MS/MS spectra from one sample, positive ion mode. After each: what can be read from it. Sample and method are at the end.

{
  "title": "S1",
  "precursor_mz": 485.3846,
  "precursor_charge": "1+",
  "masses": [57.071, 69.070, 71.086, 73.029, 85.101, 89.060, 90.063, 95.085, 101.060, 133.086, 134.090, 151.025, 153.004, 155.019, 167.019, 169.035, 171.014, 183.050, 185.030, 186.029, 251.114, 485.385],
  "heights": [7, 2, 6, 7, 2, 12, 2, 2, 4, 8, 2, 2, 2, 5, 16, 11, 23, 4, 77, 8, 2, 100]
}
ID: Not annotated. Retention 5.6 min.

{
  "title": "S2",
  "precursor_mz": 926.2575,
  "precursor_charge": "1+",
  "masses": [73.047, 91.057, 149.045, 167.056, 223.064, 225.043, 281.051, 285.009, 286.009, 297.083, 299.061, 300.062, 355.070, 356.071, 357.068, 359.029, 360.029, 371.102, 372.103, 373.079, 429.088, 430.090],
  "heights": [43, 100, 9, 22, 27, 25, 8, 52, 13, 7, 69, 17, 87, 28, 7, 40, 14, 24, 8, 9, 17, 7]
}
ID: Likely siloxane background ion. Confidence 0.95. Retention 5.5 min.

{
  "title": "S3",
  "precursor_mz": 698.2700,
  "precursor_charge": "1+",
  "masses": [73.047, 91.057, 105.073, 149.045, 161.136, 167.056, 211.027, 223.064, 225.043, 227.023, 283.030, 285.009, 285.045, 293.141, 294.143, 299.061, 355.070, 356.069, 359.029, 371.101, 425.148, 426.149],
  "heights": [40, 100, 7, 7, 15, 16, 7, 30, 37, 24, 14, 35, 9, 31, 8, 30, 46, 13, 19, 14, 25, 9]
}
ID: Likely siloxane background ion. Confidence 0.95. Retention 5.6 min.

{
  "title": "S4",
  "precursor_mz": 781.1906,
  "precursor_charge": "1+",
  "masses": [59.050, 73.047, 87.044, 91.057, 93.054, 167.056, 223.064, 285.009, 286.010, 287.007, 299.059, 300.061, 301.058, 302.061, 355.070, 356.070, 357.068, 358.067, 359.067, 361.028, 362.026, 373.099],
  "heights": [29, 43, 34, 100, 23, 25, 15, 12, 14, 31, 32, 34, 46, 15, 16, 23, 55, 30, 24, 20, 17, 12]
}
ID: No confident match or formula. Retention 5.4 min.

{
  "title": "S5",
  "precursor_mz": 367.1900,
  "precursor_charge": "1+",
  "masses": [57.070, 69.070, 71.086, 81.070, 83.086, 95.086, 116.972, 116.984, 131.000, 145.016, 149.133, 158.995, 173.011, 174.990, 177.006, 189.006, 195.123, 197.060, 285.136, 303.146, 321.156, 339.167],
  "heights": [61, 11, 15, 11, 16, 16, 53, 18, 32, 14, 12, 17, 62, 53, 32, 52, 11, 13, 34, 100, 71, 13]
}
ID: Unassigned. Retention 5.6 min.

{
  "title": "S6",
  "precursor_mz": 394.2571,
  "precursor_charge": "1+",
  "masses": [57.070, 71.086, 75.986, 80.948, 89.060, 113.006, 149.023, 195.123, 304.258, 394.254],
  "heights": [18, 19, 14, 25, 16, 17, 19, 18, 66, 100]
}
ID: No annotation. Retention 5.3 min.

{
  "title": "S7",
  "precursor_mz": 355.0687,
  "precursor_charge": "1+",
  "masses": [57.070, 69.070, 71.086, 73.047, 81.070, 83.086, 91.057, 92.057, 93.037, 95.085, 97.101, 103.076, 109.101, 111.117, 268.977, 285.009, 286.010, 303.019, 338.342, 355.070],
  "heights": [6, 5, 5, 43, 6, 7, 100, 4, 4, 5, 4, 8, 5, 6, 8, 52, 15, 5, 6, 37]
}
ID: Likely siloxane background ion. Confidence 0.95. Retention 5.6 min.

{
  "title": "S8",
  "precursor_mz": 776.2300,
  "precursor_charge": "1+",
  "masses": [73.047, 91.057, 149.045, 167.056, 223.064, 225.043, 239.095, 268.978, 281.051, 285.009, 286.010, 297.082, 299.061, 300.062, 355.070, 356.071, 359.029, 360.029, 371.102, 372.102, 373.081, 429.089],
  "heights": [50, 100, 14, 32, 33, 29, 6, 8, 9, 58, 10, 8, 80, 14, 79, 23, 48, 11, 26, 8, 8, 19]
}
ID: Likely siloxane background ion. Confidence 0.95. Retention 5.4 min.

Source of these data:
MS platform: Q Exactive
Preparation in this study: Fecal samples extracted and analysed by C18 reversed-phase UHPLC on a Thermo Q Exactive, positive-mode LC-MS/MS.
Sample metadata: material: standard mix; run type: standard
Dataset: ONR MouseStudy
